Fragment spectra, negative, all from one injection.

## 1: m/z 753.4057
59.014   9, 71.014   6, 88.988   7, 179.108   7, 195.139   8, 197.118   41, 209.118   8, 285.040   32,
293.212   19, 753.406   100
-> Best ion formula, uncertain: C39H61O14-. CE 27.5.
Annotated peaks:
  753.406 C39H61O14- precursor
  293.212 C18H29O3-
  209.118 C12H17O3-
  197.118 C11H17O3-
  179.108 C11H15O2-
  88.988 C2HO4-
  71.014 C3H3O2-
  59.014 C2H3O2-

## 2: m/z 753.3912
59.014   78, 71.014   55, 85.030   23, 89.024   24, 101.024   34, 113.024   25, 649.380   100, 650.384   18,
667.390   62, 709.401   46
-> C35H61O17-; most likely C35H62O17 as [M-H]-. No structure assigned. CE 27.5.
Annotated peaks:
  113.024 C5H5O3-
  101.024 C4H5O3-
  89.024 C3H5O3-
  85.030 C4H5O2-
  71.014 C3H3O2-
  59.014 C2H3O2-

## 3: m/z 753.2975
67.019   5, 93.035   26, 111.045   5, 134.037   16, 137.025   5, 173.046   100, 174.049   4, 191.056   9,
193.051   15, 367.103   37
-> Best ion formula, uncertain: C36H49O17-. CE 27.5.
Annotated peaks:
  193.051 C10H9O4-
  191.056 C7H11O6-
  173.046 C7H9O5-
  137.025 C7H5O3-
  134.037 C8H6O2-•
  111.045 C6H7O2-
  93.035 C6H5O-
  67.019 C4H3O-

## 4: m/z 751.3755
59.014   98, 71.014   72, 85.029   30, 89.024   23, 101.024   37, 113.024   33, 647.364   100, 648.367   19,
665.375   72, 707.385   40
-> Best ion formula, uncertain: C35H59O17-. CE 27.5.
Annotated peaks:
  113.024 C5H5O3-
  101.024 C4H5O3-
  89.024 C3H5O3-
  85.029 C4H5O2-
  71.014 C3H3O2-
  59.014 C2H3O2-

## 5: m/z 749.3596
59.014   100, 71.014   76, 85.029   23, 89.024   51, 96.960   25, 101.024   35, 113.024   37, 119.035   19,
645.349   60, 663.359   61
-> C35H57O17-; most likely C35H58O17 as [M-H]-. No structure assigned. CE 27.5.
Annotated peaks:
  119.035 C4H7O4-
  113.024 C5H5O3-
  101.024 C4H5O3-
  89.024 C3H5O3-
  85.029 C4H5O2-
  71.014 C3H3O2-
  59.014 C2H3O2-

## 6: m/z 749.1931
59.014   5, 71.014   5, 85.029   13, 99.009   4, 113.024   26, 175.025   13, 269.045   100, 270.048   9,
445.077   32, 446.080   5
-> C34H37O19-; most likely C34H38O19 as [M-H]-. No structure assigned. CE 27.5.

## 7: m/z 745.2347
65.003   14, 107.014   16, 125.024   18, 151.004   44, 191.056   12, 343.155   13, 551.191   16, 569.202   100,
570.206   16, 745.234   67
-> By mass alone: 125.024 C6H5O3-. CE 27.5.

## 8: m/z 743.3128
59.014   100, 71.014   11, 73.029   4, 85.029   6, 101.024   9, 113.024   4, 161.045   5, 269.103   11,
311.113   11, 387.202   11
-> Best ion formula, uncertain: C35H51O17-. CE 27.5.
Annotated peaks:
  161.045 C6H9O5-
  113.024 C5H5O3-
  101.024 C4H5O3-
  85.029 C4H5O2-
  73.029 C3H5O2-
  71.014 C3H3O2-
  59.014 C2H3O2-

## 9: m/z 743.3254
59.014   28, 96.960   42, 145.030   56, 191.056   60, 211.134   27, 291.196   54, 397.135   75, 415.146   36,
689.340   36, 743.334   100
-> By mass alone: 59.014 C2H3O2-. CE 27.5.

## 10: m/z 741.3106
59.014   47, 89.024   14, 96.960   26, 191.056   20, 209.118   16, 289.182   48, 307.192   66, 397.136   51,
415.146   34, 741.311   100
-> By mass alone: 89.024 C3H5O3-, 59.014 C2H3O2-. CE 27.5.

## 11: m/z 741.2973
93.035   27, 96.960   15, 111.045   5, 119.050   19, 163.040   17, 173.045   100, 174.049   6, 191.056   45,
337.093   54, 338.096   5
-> By mass alone: 119.050 C8H7O-, 111.045 C6H7O2-, 93.035 C6H5O-. CE 27.5.

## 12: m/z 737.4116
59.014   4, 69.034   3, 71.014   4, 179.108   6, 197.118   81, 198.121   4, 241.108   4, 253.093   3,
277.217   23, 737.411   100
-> C39H61O13-; most likely C39H62O13 as [M-H]-. No structure assigned. CE 27.5.
Annotated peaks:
  737.411 C39H61O13- precursor
  277.217 C18H29O2-
  241.108 C12H17O5-
  197.118 C11H17O3-
  179.108 C11H15O2-
  71.014 C3H3O2-
  69.034 C4H5O-
  59.014 C2H3O2-

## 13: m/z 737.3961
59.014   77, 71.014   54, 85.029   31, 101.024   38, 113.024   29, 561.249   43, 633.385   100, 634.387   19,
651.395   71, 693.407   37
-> The ion is C35H61O16-. CE 27.5.
Annotated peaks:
  693.407 C34H61O14- (CO2 lost)
  113.024 C5H5O3-
  101.024 C4H5O3-
  85.029 C4H5O2-
  71.014 C3H3O2-
  59.014 C2H3O2-

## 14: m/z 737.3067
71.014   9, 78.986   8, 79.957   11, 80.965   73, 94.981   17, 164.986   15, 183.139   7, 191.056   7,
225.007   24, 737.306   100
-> Best ion formula, uncertain: C33H53O16S-. CE 27.5.
Annotated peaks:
  737.306 C33H53O16S- precursor
  225.007 C6H9O7S-
  191.056 C7H11O6-
  183.139 C11H19O2-
  164.986 C4H5O5S-
  94.981 CH3O3S-
  80.965 HO3S-
  78.986 CH3O2S-
  71.014 C3H3O2-

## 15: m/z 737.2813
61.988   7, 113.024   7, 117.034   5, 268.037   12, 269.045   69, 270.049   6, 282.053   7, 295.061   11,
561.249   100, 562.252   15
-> Best ion formula, uncertain: C39H45O14-. CE 27.5.

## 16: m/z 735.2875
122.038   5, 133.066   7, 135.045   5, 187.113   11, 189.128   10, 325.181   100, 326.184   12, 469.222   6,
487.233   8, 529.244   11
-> C36H47O16-; most likely C36H48O16 as [M-H]-. No structure assigned. CE 27.5.

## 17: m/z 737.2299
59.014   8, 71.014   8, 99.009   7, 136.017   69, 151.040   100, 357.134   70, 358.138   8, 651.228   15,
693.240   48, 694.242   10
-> By mass alone: 99.009 C4H3O3-, 71.014 C3H3O2-, 59.014 C2H3O2-. CE 27.5.

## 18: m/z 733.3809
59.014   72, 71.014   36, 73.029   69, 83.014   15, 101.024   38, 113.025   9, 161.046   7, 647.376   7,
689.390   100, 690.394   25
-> Best ion formula, uncertain: C39H57O13-. CE 27.5.
Annotated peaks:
  161.046 C6H9O5-
  113.025 C5H5O3-
  101.024 C4H5O3-
  83.014 C4H3O2-
  73.029 C3H5O2-
  71.014 C3H3O2-
  59.014 C2H3O2-

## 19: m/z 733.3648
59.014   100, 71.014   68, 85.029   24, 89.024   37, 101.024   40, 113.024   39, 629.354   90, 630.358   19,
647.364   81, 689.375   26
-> C35H57O16-; most likely C35H58O16 as [M-H]-. No structure assigned. CE 27.5.
Annotated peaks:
  113.024 C5H5O3-
  101.024 C4H5O3-
  89.024 C3H5O3-
  85.029 C4H5O2-
  71.014 C3H3O2-
  59.014 C2H3O2-

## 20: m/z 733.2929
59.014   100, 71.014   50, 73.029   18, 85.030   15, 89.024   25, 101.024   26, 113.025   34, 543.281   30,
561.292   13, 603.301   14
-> Best ion formula, uncertain: C33H49O18-. CE 27.5.
Annotated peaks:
  561.292 C27H45O12-
  113.025 C5H5O3-
  101.024 C4H5O3-
  89.024 C3H5O3-
  85.030 C4H5O2-
  73.029 C3H5O2-
  71.014 C3H3O2-
  59.014 C2H3O2-

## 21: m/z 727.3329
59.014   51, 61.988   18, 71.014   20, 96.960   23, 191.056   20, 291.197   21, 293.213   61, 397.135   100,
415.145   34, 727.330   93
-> Best ion formula, uncertain: C33H56ClO15-. CE 27.5.
Annotated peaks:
  727.330 C33H56ClO15- precursor
  397.135 C15H25O12-
  293.213 C18H29O3-
  291.197 C18H27O3-
  191.056 C7H11O6-
  71.014 C3H3O2-
  59.014 C2H3O2-

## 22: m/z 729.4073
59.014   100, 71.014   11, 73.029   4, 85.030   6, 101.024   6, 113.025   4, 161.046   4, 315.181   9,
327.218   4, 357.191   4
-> C37H61O14-; most likely C36H60O12 as [M+HCOO]-. No structure assigned. CE 27.5.
Annotated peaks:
  327.218 C18H31O5-
  101.024 C4H5O3-
  85.030 C4H5O2-
  71.014 C3H3O2-
  59.014 C2H3O2-

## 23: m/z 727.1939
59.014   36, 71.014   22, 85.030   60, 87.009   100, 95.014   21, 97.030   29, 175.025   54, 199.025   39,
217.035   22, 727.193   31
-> C28H39O22-; most likely C28H40O22 as [M-H]-. No structure assigned. CE 27.5.
Annotated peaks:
  727.193 C28H39O22- precursor
  217.035 C8H9O7-
  199.025 C8H7O6-
  175.025 C6H7O6-
  97.030 C5H5O2-
  95.014 C5H3O2-
  87.009 C3H3O3-
  85.030 C4H5O2-
  71.014 C3H3O2-
  59.014 C2H3O2-

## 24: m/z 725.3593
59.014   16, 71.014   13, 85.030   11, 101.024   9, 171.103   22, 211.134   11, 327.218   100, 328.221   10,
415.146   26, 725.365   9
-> Best ion formula, uncertain: C33H57O17-. CE 27.5.

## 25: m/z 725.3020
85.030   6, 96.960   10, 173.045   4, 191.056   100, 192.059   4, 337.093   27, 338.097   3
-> By mass alone: 85.030 C4H5O2-. Ranked ion formulas (unconfirmed): C40H45N4O7S- (score 0.09, explains 95%). CE 27.5.

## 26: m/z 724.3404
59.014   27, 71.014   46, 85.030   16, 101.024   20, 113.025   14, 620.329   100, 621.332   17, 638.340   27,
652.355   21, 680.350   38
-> By mass alone: 113.025 C5H5O3-, 101.024 C4H5O3-, 85.030 C4H5O2-, 71.014 C3H3O2-, 59.014 C2H3O2-. CE 27.5.

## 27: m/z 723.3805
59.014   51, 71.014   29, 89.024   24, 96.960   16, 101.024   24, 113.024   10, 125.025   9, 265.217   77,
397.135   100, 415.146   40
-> The ion is C34H59O16-. CE 27.5.

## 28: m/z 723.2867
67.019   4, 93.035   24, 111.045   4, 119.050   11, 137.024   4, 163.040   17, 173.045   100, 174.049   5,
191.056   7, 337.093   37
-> By mass alone: 119.050 C8H7O-, 93.035 C6H5O-. CE 27.5.

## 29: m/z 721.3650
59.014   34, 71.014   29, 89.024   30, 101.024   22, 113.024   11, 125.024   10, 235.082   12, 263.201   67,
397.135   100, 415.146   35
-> Best ion formula, uncertain: C34H57O16-. CE 27.5.

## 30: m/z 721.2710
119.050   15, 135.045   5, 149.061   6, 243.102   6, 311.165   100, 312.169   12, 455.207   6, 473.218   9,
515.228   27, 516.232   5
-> C35H45O16-; most likely C35H46O16 as [M-H]-. No structure assigned. CE 27.5.

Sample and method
Source given for the study: Broussonetia papyrifera
MS platform: Q Exactive
Dataset: Reference metabolome of Broussonetia papyrifera, several tissues, redundant spectra removed
